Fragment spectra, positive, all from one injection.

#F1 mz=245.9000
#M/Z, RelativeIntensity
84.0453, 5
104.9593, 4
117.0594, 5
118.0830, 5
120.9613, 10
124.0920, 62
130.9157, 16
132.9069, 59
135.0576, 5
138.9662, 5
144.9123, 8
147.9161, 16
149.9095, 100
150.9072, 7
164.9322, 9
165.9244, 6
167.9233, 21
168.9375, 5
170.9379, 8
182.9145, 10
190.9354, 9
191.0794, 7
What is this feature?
Likely inorganic or metal-containing ion. tR 3 s.

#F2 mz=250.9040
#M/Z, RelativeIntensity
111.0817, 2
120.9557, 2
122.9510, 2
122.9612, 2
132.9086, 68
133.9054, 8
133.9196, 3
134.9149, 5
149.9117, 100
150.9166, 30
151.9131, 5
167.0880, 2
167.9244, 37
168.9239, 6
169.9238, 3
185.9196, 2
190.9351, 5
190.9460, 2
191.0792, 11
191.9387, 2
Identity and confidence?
Likely inorganic or metal-containing ion. tR 3 s.

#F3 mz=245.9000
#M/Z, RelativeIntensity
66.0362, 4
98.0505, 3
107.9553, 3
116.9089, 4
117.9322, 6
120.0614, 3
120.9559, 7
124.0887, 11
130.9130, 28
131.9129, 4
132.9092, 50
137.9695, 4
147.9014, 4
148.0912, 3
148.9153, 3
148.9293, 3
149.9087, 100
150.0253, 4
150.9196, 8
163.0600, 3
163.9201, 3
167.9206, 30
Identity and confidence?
Likely inorganic or metal-containing ion. tR 3 s.

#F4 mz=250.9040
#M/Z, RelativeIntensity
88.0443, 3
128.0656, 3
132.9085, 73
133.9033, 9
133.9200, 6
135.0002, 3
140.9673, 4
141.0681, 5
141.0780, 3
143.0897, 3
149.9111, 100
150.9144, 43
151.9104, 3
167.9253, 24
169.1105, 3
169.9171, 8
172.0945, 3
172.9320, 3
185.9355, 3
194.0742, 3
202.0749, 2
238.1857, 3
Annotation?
Likely inorganic or metal-containing ion. tR 4 s.

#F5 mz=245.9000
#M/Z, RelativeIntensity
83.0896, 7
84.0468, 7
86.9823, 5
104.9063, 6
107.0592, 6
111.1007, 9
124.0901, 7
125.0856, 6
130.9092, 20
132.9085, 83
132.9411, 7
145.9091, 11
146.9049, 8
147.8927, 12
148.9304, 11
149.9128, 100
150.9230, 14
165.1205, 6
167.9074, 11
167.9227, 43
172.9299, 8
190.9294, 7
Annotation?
Likely inorganic or metal-containing ion. tR 4 s.

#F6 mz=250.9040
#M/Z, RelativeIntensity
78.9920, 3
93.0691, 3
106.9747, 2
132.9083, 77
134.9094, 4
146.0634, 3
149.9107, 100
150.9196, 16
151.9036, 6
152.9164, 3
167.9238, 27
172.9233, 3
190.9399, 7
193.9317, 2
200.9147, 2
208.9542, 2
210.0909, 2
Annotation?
Likely inorganic or metal-containing ion. tR 4 s.

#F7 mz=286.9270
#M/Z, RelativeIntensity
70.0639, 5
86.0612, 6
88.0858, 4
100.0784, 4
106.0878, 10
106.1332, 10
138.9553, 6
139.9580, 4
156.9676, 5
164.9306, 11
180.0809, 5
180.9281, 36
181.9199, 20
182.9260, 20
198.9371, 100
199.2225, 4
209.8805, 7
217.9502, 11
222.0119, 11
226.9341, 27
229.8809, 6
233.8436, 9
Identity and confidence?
Likely inorganic or metal-containing ion. tR 4 s.

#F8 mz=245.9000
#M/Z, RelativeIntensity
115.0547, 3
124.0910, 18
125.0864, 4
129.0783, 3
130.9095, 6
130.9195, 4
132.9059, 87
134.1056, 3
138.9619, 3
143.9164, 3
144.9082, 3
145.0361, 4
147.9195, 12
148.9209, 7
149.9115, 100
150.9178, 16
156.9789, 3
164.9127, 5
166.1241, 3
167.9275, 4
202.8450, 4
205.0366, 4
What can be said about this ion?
Likely inorganic or metal-containing ion. tR 5 s.

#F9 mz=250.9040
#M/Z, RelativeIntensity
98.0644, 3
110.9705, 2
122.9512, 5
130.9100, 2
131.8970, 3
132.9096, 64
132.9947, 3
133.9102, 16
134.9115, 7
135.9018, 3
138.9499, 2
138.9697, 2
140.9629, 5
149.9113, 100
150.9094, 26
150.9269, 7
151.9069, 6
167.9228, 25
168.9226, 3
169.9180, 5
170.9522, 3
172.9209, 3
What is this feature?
Likely inorganic or metal-containing ion. tR 5 s.

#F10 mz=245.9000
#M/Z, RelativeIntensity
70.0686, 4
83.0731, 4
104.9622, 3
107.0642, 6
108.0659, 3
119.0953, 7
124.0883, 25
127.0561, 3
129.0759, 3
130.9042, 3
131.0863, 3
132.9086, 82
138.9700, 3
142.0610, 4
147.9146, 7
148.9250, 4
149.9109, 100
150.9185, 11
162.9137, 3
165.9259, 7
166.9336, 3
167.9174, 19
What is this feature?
Likely inorganic or metal-containing ion. tR 6 s.

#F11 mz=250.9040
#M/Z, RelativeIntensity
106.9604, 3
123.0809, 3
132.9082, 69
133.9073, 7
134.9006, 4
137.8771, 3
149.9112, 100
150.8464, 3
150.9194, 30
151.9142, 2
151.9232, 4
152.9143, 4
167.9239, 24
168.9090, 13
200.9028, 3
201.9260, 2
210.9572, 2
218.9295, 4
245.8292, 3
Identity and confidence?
Likely inorganic or metal-containing ion. tR 6 s.

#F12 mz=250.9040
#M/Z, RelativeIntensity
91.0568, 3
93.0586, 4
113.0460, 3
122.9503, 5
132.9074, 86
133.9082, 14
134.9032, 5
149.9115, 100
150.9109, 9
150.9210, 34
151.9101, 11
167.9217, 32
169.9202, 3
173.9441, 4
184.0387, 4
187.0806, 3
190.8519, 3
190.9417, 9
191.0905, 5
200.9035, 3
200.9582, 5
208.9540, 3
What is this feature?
Likely inorganic or metal-containing ion. tR 6 s.

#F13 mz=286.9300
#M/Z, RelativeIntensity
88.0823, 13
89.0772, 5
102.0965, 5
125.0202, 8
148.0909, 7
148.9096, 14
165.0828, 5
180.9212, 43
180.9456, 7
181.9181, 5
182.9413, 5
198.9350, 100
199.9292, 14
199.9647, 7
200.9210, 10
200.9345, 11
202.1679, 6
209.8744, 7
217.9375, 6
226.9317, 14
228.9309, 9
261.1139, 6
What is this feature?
Likely inorganic or metal-containing ion. tR 6 s.

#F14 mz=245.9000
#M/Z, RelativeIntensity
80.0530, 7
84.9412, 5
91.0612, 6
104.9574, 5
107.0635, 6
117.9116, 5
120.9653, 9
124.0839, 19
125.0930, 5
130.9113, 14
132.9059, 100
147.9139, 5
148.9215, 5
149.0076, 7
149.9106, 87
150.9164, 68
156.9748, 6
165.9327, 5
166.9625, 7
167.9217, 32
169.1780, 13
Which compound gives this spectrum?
Likely inorganic or metal-containing ion. tR 7 s.

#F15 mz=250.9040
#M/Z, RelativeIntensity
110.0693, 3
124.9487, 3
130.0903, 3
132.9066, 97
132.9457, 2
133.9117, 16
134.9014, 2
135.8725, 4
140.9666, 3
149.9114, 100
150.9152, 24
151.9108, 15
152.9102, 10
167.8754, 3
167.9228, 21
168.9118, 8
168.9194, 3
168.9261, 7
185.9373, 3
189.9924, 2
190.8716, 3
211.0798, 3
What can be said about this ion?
Likely inorganic or metal-containing ion. tR 7 s.

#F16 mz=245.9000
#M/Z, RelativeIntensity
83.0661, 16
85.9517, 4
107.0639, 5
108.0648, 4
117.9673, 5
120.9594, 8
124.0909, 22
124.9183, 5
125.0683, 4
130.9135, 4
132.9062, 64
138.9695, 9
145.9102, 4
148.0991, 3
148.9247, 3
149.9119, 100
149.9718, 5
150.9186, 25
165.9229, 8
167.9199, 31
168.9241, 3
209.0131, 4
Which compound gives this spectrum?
Likely inorganic or metal-containing ion. tR 8 s.

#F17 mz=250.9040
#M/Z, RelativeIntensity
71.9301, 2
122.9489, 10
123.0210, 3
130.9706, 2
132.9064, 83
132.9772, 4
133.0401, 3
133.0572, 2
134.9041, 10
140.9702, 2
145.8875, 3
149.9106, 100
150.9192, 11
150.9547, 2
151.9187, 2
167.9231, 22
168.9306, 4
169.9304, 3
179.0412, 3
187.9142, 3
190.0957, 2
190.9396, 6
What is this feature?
Likely inorganic or metal-containing ion. tR 8 s.

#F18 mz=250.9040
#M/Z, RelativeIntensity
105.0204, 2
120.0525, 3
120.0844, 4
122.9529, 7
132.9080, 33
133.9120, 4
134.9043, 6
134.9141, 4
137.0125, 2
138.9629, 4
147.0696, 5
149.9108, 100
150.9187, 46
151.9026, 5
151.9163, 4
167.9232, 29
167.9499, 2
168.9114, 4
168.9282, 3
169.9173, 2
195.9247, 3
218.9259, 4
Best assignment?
Likely inorganic or metal-containing ion. tR 8 s.

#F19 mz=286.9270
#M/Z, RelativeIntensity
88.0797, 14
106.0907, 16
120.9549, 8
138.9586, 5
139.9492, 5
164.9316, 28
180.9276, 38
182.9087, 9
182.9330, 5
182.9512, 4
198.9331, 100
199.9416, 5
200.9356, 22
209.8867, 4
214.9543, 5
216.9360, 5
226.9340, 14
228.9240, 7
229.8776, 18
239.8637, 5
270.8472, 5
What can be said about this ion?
Likely inorganic or metal-containing ion. A better scan would help confirm this. tR 9 s.

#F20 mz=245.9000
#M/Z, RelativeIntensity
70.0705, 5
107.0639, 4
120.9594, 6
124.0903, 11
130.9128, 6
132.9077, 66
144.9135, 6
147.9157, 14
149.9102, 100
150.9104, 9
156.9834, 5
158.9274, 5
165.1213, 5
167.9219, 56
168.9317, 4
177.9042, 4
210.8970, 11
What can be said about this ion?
Likely inorganic or metal-containing ion. tR 9 s.

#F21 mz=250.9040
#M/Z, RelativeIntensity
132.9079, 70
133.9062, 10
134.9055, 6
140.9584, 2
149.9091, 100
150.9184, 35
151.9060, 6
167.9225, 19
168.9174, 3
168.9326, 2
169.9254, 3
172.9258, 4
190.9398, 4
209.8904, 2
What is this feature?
Likely inorganic or metal-containing ion. tR 10 s.

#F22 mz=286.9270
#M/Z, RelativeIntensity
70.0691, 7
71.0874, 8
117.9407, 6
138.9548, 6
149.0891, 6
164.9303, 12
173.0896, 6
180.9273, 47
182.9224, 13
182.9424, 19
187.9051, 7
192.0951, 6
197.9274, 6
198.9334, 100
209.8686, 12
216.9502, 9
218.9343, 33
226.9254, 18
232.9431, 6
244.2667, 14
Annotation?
Likely inorganic or metal-containing ion. tR 10 s.
